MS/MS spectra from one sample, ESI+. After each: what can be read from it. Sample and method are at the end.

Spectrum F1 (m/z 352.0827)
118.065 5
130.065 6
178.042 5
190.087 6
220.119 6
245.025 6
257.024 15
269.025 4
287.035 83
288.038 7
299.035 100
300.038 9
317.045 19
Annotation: Tentatively CC(=O)Nc1ccc(C(O)C(CO)NC(=O)C(Cl)Cl)cc1 (C13H16Cl2N2O4, [M+NH4]+). Class: Benzene and substituted derivatives. tR 113 s.
Ranked candidates for C13H16Cl2N2O4 [M+NH4]+: CC(=O)Nc1ccc(C(O)C(CO)NC(=O)C(Cl)Cl)cc1: 67% | CC(=O)Nc1cccc(C(O)C(CO)NC(=O)C(Cl)Cl)c1 (in silico): 3% | something else: 30%
Peak formulas, by exact mass: 118.065: C8H8N+ | 130.065: C9H8N+ | 178.042: C10H9ClN+ (C3H11ClN2O4 lost) | 190.087: C11H12NO2+ (C2H8Cl2N2O2 lost) | 245.025: C10H11Cl2N2O+ (C3H9NO3 lost) | 257.024: C11H11Cl2N2O+ (C2H9NO3 lost) | 269.025: C12H11Cl2N2O+ (CH9NO3 lost) | 287.035: C12H13Cl2N2O2+ (CH7NO2 lost) | 299.035: C13H13Cl2N2O2+ (2 H2O + NH3 lost) | 317.045: C13H15Cl2N2O3+ (H2O + NH3 lost)

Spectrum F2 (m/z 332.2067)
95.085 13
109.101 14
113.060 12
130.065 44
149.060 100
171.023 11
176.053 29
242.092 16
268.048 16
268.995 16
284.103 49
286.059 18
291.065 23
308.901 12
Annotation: Ion formula probably C16H30NO6+. tR 113 s.

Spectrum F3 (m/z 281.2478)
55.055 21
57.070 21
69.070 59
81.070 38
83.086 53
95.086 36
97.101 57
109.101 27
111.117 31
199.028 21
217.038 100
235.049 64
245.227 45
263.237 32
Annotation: The ion is C18H33O2+. tR 114 s.
Peak formulas, by exact mass: 55.055: C4H7+ | 57.070: C4H9+ | 69.070: C5H9+ | 81.070: C6H9+ | 83.086: C6H11+ (C12H22O2 lost) | 95.086: C7H11+ (C11H22O2 lost) | 97.101: C7H13+ (C11H20O2 lost) | 109.101: C8H13+ (C10H20O2 lost) | 111.117: C8H15+ (C10H18O2 lost) | 245.227: C18H29+ (2 H2O lost) | 263.237: C18H31O+ (H2O lost)

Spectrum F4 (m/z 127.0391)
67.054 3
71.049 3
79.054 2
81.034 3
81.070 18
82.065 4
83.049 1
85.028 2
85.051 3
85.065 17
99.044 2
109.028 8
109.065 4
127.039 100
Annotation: The ion is C6H7O3+. tR 115 s.

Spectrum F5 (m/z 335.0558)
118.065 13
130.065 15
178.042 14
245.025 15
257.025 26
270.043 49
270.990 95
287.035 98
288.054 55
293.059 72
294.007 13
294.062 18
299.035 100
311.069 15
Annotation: Ion C13H17Cl2N2O4+, likely [M+H]+ of C13H16Cl2N2O4; structure open. tR 116 s.
Ranked candidates for C13H16Cl2N2O4 [M+H]+: CC(=O)Nc1ccc(C(O)C(CO)NC(=O)C(Cl)Cl)cc1: 50% | something else: 50%
Peak formulas, by exact mass: 118.065: C8H8N+ | 130.065: C9H8N+ | 178.042: C10H9ClN+ (C3H8ClNO4 lost) | 245.025: C10H11Cl2N2O+ (C3H6O3 lost) | 257.025: C11H11Cl2N2O+ (C2H6O3 lost) | 287.035: C12H13Cl2N2O2+ (CH4O2 lost) | 293.059: C12H17Cl2NO3+• | 299.035: C13H13Cl2N2O2+ (2 H2O lost)

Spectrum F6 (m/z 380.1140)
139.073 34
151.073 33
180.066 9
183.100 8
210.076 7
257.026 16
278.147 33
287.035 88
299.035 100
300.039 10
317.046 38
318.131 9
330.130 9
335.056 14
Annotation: Losses from the precursor: C2H7N to 335.056. Formula candidates: C16H23NNaO6S+ (score 0.09, explains 81%). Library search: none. tR 116 s.

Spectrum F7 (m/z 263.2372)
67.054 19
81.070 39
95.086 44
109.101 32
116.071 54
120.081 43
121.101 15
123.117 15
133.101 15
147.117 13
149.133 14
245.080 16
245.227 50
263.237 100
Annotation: Losses from the precursor: H2O to 245.227. Fragments with one fitting formula: 149.133 C11H17+, 147.117 C11H15+, 133.101 C10H13+, 109.101 C8H13+, 95.086 C7H11+, 81.070 C6H9+, 67.054 C5H7+. No formula scored well. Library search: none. tR 117 s.

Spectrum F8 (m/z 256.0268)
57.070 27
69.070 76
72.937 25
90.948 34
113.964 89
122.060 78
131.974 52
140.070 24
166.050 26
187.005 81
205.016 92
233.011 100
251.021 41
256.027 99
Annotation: Likely iron adduct ion: FeC9H14NO4+. tR 120 s.

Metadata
Organism: Alternaria
MS platform: Q Exactive
Run details: material: fungal culture extract; time: 3 weeks; extract: ethyl acetate; method: C18 reverse phase, positive ESI, Q Exactive
Dataset: Chemical and Genetic Fungal Diversity
